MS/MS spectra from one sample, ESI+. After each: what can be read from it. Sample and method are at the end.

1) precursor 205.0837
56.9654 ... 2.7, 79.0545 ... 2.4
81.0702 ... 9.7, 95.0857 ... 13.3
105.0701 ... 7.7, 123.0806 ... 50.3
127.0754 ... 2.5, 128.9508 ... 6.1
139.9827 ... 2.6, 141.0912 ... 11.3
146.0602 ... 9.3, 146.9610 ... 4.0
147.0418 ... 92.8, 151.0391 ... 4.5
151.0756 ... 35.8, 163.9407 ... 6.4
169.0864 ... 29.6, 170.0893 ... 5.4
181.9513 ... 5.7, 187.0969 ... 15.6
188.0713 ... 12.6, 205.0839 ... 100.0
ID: Ion formula probably C10H14NaO3+. Confidence 0.59. Eluted at 76 s.
Peaks:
81.0702 C6H9+ (loss of C4H5NaO3)
95.0857 C7H11+ (loss of C3H3NaO3)
105.0701 C8H9+ (loss of C2H5NaO3)
123.0806 C8H11O+ (loss of C2H3NaO2)
141.0912 C8H13O2+ (loss of C2HNaO)
147.0418 C7H8NaO2+ (loss of C3H6O)
151.0756 C9H11O2+ (loss of CH3NaO)
169.0864 C9H13O3+ (loss of CHNa)
205.0839 C10H14NaO3+ (precursor)

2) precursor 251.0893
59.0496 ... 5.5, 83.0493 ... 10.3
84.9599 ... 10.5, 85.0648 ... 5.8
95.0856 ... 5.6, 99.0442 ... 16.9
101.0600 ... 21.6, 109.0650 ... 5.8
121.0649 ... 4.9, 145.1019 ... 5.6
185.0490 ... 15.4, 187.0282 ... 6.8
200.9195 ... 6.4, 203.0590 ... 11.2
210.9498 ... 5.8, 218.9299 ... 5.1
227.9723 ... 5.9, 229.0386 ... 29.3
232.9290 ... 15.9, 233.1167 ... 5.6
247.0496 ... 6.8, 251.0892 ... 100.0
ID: Ion formula probably C11H16NaO5+. This ion alone may not settle the call. Eluted at 76 s.

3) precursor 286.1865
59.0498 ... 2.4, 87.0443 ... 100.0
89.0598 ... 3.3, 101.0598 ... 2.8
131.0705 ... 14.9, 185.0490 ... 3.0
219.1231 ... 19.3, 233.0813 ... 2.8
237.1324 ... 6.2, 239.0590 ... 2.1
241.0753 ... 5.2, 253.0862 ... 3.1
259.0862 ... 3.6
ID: Ion formula probably C11H28NO7+. This scan alone may not settle the call. Confidence 0.66. Eluted at 76 s.
Structure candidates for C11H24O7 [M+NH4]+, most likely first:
COC(O)COCCOCCOCCOCCO, p=0.10
something else, p=0.90
Peaks:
87.0443 C4H7O2+ (loss of C7H21NO5)
131.0705 C6H11O3+ (loss of C5H17NO4)
219.1231 C10H19O5+ (loss of CH9NO2)
237.1324 C10H21O6+ (loss of CH7NO)

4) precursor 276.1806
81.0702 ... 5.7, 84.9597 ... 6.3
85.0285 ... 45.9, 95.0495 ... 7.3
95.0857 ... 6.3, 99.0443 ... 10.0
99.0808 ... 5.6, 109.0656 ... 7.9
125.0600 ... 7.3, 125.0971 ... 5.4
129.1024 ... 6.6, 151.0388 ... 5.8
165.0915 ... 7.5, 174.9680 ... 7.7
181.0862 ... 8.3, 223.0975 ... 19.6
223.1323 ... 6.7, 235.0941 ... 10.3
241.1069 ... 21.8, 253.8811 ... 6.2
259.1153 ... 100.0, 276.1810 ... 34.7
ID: The ion is C13H26NO5+. This scan alone may not settle the call. Eluted at 77 s.

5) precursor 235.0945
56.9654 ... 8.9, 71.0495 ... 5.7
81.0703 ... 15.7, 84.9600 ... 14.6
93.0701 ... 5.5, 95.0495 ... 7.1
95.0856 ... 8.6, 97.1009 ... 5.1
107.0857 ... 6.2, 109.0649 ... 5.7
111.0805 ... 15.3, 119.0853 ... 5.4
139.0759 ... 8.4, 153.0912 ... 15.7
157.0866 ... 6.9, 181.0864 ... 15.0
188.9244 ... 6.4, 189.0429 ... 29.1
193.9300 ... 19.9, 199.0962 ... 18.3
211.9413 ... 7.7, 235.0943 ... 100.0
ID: Ion C11H16NaO4+, likely [M+Na]+ of C11H16O4; structure open. This scan alone may not settle the call. Confidence 0.84. Eluted at 78 s.
Peaks:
71.0495 C4H7O+ (loss of C7H9NaO3)
81.0703 C6H9+ (loss of C5H7NaO4)
93.0701 C7H9+ (loss of C4H7NaO4)
95.0495 C6H7O+ (loss of C5H9NaO3)
95.0856 C7H11+ (loss of C4H5NaO4)
97.1009 C7H13+ (loss of C4H3NaO4)
107.0857 C8H11+ (loss of C3H5NaO4)
109.0649 C7H9O+ (loss of C4H7NaO3)
111.0805 C7H11O+ (loss of C4H5NaO3)
119.0853 C9H11+ (loss of C2H5NaO4)
139.0759 C8H11O2+ (loss of C3H5NaO2)
153.0912 C9H13O2+ (loss of C2H3NaO2)
157.0866 C8H13O3+ (loss of C3H3NaO)
181.0864 C10H13O3+ (loss of CH3NaO)
199.0962 C10H15O4+ (loss of CHNa)
235.0943 C11H16NaO4+ (precursor)

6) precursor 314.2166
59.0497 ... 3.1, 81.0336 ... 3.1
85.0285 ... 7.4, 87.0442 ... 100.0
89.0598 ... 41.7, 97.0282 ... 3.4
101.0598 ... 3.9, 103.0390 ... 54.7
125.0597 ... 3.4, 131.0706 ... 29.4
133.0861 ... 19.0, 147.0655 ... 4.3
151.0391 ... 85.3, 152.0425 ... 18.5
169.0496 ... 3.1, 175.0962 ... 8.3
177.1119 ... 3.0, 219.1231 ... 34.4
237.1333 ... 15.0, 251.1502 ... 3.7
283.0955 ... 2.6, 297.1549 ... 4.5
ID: Ion formula probably C13H32NO7+. The call may need more than this one scan. Confidence 0.63. Eluted at 80 s.
Structure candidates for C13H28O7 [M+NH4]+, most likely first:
hexaethylene glycol monomethyl ether, COCCOCCOCCOCCOCCOCCO, p=0.18
OCCCOCCOCCOCCOCCOCCO, p=0.04
something else, p=0.78
Peaks:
85.0285 C4H5O2+
87.0442 C4H7O2+
89.0598 C4H9O2+
103.0390 C4H7O3+
131.0706 C6H11O3+ (loss of C7H21NO4)
133.0861 C6H13O3+ (loss of C7H19NO4)
147.0655 C6H11O4+ (loss of C7H21NO3)
219.1231 C10H19O5+ (loss of C3H13NO2)
237.1333 C10H21O6+ (loss of C3H11NO)

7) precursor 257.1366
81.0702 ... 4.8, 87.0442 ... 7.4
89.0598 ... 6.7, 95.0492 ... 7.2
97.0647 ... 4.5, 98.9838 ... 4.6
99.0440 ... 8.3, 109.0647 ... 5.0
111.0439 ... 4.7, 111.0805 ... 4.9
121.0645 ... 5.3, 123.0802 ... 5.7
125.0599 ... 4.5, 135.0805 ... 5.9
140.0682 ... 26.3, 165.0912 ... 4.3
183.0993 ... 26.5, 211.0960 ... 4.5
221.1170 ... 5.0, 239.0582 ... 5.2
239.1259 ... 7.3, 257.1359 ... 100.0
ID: Neutral losses: H2O to 239.1259, C2H6O to 211.0960. By mass alone: 89.0598 C4H9O2+, 87.0442 C4H7O2+, 81.0702 C6H9+. Possible markers: 89.0598 (polyethylene glycol unit). Eluted at 80 s.

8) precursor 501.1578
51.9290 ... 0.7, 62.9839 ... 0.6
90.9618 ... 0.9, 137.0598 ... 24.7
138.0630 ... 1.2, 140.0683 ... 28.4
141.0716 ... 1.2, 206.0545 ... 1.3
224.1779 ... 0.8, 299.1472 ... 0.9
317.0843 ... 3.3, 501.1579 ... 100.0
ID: The ion is C20H30NaO13+. Eluted at 81 s.

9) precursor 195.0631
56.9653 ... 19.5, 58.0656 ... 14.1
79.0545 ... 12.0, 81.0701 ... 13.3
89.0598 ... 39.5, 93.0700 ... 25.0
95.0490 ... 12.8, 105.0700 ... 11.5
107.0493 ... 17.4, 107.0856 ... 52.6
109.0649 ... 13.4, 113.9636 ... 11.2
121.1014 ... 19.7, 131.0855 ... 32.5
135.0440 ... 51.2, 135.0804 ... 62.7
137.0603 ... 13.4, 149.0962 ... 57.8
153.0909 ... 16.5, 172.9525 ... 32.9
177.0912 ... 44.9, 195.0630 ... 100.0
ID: By mass alone: 93.0700 C7H9+, 89.0598 C4H9O2+, 81.0701 C6H9+, 79.0545 C6H7+, 58.0656 C3H8N+. Possible markers: 89.0598 (polyethylene glycol unit). Eluted at 83 s.

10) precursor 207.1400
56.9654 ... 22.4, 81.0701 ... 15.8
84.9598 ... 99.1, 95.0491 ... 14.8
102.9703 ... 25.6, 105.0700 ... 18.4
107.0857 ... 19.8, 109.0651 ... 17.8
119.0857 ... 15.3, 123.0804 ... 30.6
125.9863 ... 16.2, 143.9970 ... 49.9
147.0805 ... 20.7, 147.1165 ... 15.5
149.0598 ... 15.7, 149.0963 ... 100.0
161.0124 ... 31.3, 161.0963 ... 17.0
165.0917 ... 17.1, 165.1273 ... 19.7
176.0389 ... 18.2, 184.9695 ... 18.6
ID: By mass alone: 119.0857 C9H11+, 107.0857 C8H11+, 105.0700 C8H9+, 81.0701 C6H9+. Eluted at 83 s.

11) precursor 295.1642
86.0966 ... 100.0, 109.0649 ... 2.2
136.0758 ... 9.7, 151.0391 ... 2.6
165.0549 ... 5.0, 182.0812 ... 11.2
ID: [M+H]+ of C15H22N2O4; a weak lead is H-Leu-Tyr-OH, CC(C)CC(N)C(=O)NC(Cc1ccc(O)cc1)C(=O)O or something close to it. Confidence 0.65. Eluted at 83 s.
Structure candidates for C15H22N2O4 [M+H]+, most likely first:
H-Leu-Tyr-OH, CC(C)CC(N)C(=O)NC(Cc1ccc(O)cc1)C(=O)O, p=0.65
Ile-Tyr, CCC(C)C(N)C(=O)NC(Cc1ccc(O)cc1)C(=O)O, p=0.11
something else, p=0.24
Peaks:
86.0966 C5H12N+
136.0758 C8H10NO+ (loss of C7H13NO3)
165.0549 C9H9O3+ (loss of C6H14N2O)
182.0812 C9H12NO3+ (loss of C6H11NO)

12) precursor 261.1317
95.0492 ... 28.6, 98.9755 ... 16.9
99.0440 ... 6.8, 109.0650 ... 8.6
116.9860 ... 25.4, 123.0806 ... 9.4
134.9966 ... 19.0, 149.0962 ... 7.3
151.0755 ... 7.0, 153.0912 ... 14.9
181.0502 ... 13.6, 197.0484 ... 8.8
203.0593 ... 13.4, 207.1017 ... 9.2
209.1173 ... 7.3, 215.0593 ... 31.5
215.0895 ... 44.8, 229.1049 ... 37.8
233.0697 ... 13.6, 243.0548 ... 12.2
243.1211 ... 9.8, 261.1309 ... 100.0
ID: Ion formula probably C10H22NaO6+. This ion alone may not settle the call. Eluted at 84 s.

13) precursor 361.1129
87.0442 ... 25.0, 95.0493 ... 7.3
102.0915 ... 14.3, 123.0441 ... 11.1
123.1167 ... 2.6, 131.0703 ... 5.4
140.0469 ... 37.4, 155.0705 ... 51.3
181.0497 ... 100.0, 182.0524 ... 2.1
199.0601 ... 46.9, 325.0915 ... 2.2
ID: [M+H]+ of C15H20O10; a weak lead is Benzoic acid + 1O, 2MeO, O-Hex, COc1cc(C(=O)OC2OC(CO)C(O)C(O)C2O)cc(OC)c1O or something close to it. Confidence 0.65. Eluted at 84 s.
Structure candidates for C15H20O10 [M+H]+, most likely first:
COc1cc(C(=O)OCC2OC(O)C(O)C(O)C2O)cc(OC)c1O, p=0.10
Benzoic acid + 1O, 2MeO, O-Hex, COc1cc(C(=O)OC2OC(CO)C(O)C(O)C2O)cc(OC)c1O, p=0.05
something else, p=0.85
Peaks:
87.0442 C4H7O2+
95.0493 C6H7O+
123.0441 C7H7O2+
131.0703 C6H11O3+
140.0469 C7H8O3+•
155.0705 C8H11O3+
181.0497 C9H9O4+ (loss of C6H12O6)
199.0601 C9H11O5+ (loss of C6H10O5)

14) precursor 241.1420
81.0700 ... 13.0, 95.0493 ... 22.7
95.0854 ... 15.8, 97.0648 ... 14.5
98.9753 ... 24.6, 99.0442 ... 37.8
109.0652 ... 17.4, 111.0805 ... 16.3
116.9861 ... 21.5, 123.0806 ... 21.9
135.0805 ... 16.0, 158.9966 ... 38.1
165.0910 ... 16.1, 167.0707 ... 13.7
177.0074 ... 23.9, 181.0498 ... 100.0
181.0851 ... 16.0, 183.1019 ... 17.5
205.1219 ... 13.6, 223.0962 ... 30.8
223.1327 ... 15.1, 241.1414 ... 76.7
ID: Neutral losses: H2O to 223.1327, 2 H2O to 205.1219. By mass alone: 109.0652 C7H9O+, 95.0854 C7H11+, 81.0700 C6H9+. Eluted at 85 s.

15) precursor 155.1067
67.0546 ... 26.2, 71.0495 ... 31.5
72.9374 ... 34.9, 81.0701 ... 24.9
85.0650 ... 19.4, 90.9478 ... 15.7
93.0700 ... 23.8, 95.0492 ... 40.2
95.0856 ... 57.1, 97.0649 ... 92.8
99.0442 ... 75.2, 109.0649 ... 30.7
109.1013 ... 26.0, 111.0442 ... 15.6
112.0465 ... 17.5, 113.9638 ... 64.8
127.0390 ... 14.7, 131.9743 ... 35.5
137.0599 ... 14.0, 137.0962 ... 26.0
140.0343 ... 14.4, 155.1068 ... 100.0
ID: Ion C9H15O2+, likely [M+H]+ of C9H14O2; structure open. Confidence 0.86. Eluted at 88 s.
Peaks:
67.0546 C5H7+ (loss of C4H8O2)
71.0495 C4H7O+ (loss of C5H8O)
81.0701 C6H9+ (loss of C3H6O2)
85.0650 C5H9O+ (loss of C4H6O)
93.0700 C7H9+ (loss of C2H6O2)
95.0492 C6H7O+ (loss of C3H8O)
95.0856 C7H11+ (loss of C2H4O2)
97.0649 C6H9O+ (loss of C3H6O)
99.0442 C5H7O2+ (loss of C4H8)
109.0649 C7H9O+ (loss of C2H6O)
109.1013 C8H13+ (loss of CH2O2)
111.0442 C6H7O2+ (loss of C3H8)
137.0962 C9H13O+ (loss of H2O)
155.1068 C9H15O2+ (precursor)

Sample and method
Organism: Homo sapiens
Instrument: Q Exactive
Material: oral cavity
Clinical group: healthy
Method: C18 positive ESI, Q Exactive
Extract: ethanol-water (9:1)
Data set: Amerindians UrbanizationGradient
